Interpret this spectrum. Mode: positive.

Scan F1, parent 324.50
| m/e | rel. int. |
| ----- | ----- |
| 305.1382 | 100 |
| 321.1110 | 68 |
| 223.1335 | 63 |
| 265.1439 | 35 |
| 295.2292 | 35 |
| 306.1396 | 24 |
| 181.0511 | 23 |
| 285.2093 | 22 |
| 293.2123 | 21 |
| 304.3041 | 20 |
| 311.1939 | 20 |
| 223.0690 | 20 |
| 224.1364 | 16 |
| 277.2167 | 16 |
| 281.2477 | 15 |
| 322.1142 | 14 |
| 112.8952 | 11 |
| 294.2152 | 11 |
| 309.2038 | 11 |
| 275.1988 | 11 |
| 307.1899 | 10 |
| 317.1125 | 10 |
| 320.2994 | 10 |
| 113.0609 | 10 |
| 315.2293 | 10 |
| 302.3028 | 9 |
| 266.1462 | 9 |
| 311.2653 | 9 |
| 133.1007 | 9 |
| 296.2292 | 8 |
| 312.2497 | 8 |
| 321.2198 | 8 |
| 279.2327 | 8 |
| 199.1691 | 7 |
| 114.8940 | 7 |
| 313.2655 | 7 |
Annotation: Reads as siloxane background ion. A better scan would help confirm this. Confidence 0.93. Observed at 17.0 min.

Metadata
Source: Homo sapiens
Acquired on: TripleTOF 5600+
Method: SWATH positive mode
Material: serum
Clinical group: NASH with hepatocellular carcinoma
Data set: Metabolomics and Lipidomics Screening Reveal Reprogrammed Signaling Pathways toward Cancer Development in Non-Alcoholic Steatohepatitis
